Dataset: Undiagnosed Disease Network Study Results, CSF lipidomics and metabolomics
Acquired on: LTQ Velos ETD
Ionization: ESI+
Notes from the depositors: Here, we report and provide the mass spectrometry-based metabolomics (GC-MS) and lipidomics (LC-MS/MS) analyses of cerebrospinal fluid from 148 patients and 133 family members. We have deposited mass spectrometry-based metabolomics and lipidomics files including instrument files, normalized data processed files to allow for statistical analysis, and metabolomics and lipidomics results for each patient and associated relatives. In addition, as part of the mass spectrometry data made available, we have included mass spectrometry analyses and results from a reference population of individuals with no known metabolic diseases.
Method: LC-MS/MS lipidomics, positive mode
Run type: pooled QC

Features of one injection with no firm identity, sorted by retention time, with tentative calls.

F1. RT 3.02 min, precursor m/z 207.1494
91.054 (37, C7H7+ loss of C5H12N2O), 119.086 (101, C9H11+ loss of C3H8N2O), 122.097 (116, C8H12N+ loss of C4H7NO), 150.091 (9, C9H12NO+ loss of C3H7N), 164.096 (7), 164.108 (40), 165.107 (33), 174.086 (6), 207.150 (999, precursor)
What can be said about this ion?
Best ion formula, uncertain: C12H19N2O+. Confidence 0.66.

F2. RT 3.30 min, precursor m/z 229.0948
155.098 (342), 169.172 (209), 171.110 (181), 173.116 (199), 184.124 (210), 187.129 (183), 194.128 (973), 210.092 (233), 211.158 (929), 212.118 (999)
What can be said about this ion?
Best ion formula, uncertain: C11H14N2NaO2+. Another ion of the same compound would help confirm this. Some main peaks are unassigned, so the spectrum may be mixed.

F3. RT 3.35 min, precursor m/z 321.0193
229.053 (42, C13H10ClN2+ loss of C2HClO2), 265.030 (69, C13H11Cl2N2+ loss of C2O2), 275.014 (999, C14H9Cl2N2+ loss of CH2O2), 303.009 (968, C15H9Cl2N2O+ loss of H2O), 321.020 (643, precursor)
Identity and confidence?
[M+H]+ of C15H10Cl2N2O2, probably lorazepam, O=C1Nc2ccc(Cl)cc2C(c2ccccc2Cl)=NC1O. Class: Benzodiazepines. Confidence 0.74.
Candidates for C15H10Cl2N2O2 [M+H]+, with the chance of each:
lorazepam, O=C1Nc2ccc(Cl)cc2C(c2ccccc2Cl)=NC1O: 0.74
3,7-dichloro-4-hydroxy-5-phenyl-3H-1,4-benzodiazepin-2-one, O=C1N=c2ccc(Cl)cc2=C(c2ccccc2)N(O)C1Cl: 0.08
O=C1Cc2ccc(Cl)nc2C(c2ccccc2Cl)=NC1O: 0.05
O=C1C(O)N=C(c2ccccc2Cl)c2ccccc2N1Cl: 0.03
something else: 0.10

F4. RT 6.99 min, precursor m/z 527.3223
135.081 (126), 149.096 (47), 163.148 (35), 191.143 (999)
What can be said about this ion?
Candidate ion formulas, none certain: C29H43N4O5+ 0.24; C28H47O9+ 0.18. Low-mass fragments fit 135.081 C9H11O+.

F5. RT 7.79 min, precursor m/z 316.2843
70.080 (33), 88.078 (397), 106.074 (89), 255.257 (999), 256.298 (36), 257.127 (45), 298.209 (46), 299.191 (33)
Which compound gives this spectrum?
Best ion formula, uncertain: C18H38NO3+. Confidence 0.84.

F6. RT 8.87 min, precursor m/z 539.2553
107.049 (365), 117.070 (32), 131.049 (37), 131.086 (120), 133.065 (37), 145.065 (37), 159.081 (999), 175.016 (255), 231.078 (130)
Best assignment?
Candidate ion formulas, none certain: C31H40O6P+ 0.57. The first would be C31H39O6P as [M+H]+. Under C31H40O6P+: assigned ions: 231.078 C10H16O4P+, 175.016 C6H8O4P+, 159.081 C11H11O+, 131.086 C10H11+, 107.049 C7H7O+.

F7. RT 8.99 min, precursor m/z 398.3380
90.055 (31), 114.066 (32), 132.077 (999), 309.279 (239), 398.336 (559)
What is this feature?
Candidate ion formulas, none certain: C22H44N3O3+ 0.25.

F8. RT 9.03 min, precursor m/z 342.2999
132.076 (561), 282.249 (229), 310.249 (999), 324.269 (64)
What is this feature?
Best ion formula, uncertain: C20H40NO3+. A better scan would help confirm this.

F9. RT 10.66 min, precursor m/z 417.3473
95.085 (102, C7H11+), 109.101 (106, C8H13+), 116.093 (371), 122.097 (999, C8H12N+), 174.149 (348, C9H20NO2+), 179.118 (494, C10H15N2O+), 239.237 (814, C16H31O+ loss of C10H14N2O), 268.264 (282, C17H34NO+ loss of C9H11NO), 283.264 (193, C18H35O2+ loss of C8H10N2), 296.260 (152, C18H34NO2+ loss of C8H11N)
Best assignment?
Best ion formula, uncertain: C26H45N2O2+. Confidence 0.54.

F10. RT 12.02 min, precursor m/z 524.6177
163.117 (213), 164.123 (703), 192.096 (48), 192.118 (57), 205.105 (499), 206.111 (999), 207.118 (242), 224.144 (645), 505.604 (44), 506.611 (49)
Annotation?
Likely inorganic or metal-containing ion. A better scan would help confirm this. Confidence 0.78.

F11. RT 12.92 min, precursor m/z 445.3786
95.085 (78, C7H11+), 97.101 (88, C7H13+), 122.097 (999, C8H12N+), 174.149 (432, C9H20NO2+), 179.118 (559, C10H15N2O+), 249.258 (96, C18H33+ loss of C10H16N2O2), 267.268 (748, C18H35O+ loss of C10H14N2O), 296.295 (413, C19H38NO+ loss of C9H11NO), 311.295 (215, C20H39O2+ loss of C8H10N2), 324.290 (226, C20H38NO2+ loss of C8H11N)
Best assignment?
C28H49N2O2+; most likely C28H48N2O2 as [M+H]+. No structure assigned. Class: Carboxylic acids and derivatives. Confidence 0.84.

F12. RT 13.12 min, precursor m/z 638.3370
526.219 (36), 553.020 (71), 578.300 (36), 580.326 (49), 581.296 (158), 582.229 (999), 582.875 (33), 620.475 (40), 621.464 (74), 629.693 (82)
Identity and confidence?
Best ion formula, uncertain: C33H54NO7P2+. Another ion of the same compound would help confirm this. Some main peaks are unassigned, so the spectrum may be mixed.

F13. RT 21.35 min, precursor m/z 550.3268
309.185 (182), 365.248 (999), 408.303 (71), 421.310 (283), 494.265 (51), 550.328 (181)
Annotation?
Candidate ion formulas, none certain: C32H44N3O5+ 0.51. The first would be C32H43N3O5 as [M+H]+. Under C32H44N3O5+: assigned ions: 494.265 C28H36N3O5+, 421.310 C29H41O2+, 365.248 C25H33O2+, 309.185 C21H25O2+.

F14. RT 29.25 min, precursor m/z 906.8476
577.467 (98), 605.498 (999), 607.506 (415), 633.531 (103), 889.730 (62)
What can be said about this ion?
The ion is C57H112NO6+. A better scan would help confirm this. Some main peaks are unassigned, so the spectrum may be mixed.
